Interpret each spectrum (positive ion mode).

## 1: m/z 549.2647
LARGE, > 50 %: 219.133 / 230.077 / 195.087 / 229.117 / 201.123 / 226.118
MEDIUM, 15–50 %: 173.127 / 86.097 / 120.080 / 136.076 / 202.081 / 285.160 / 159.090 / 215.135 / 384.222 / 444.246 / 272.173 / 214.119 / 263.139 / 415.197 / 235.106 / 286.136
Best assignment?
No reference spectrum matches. No confident formula. By mass alone: 136.076 C8H10NO+, 120.080 C8H10N+, 86.097 C5H12N+. Elutes at 3.5 min.

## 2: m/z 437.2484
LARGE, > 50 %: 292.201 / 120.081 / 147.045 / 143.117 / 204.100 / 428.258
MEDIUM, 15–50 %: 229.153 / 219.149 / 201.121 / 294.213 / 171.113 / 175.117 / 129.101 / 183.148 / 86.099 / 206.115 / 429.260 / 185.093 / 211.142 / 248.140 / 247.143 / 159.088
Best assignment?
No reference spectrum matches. No confident formula. By mass alone: 120.081 C8H10N+. Elutes at 3.5 min.

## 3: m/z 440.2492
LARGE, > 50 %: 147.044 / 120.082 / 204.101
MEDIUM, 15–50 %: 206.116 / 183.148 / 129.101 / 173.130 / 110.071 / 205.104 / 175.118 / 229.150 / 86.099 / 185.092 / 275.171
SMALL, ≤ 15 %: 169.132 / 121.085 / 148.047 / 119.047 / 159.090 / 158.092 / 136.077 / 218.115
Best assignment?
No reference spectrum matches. No confident formula. By mass alone: 158.092 C6H12N3O2+, 120.082 C8H10N+, 110.071 C5H8N3+. Elutes at 3.5 min.

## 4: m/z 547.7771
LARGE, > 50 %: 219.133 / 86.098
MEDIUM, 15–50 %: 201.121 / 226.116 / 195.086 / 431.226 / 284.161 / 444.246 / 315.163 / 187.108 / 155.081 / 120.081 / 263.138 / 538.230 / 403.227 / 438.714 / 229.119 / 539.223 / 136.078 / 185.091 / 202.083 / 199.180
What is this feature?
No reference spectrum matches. No confident formula. By mass alone: 120.081 C8H10N+. Elutes at 3.5 min.

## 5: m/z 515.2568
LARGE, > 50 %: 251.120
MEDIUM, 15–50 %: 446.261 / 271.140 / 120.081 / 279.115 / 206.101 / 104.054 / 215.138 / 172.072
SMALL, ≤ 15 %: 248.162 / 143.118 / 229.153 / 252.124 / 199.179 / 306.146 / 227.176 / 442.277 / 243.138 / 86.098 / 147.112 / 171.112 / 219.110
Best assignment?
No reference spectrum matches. No confident formula. By mass alone: 147.112 C6H15N2O2+, 143.118 C7H15N2O+, 120.081 C8H10N+. Elutes at 3.5 min.

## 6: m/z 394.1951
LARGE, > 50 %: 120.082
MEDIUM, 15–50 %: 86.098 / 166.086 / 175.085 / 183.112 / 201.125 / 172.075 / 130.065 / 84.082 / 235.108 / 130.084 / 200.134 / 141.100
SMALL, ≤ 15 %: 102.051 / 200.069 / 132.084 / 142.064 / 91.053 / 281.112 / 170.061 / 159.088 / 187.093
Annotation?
The ion is C19H28N3O6+. Elutes at 3.5 min.

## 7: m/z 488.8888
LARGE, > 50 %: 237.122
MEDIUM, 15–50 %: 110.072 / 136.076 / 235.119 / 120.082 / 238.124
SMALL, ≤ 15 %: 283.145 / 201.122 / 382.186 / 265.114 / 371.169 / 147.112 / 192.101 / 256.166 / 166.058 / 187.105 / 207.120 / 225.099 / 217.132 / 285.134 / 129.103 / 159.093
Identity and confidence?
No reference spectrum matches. No confident formula. By mass alone: 147.112 C6H15N2O2+, 136.076 C8H10NO+, 129.103 C6H13N2O+. Elutes at 3.6 min.

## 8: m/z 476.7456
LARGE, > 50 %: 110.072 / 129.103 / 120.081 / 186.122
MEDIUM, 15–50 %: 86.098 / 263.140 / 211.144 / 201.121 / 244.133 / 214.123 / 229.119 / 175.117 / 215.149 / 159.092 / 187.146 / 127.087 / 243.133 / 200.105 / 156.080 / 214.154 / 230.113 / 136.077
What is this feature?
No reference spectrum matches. No confident formula. By mass alone: 159.092 C10H11N2+, 156.080 C11H10N+, 129.103 C6H13N2O+, 120.081 C8H10N+. Elutes at 3.6 min.

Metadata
Source: Mus musculus
MS platform: maXis 4G
Study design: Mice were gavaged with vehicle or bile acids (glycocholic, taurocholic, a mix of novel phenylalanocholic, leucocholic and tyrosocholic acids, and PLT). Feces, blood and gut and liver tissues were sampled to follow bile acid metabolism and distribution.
Extract: methanol-water (7:3)
Treatment: glycocholic acid gavage
Material: ileum
Title: Bile acids gavage experiment
Tags: bile acids, mice
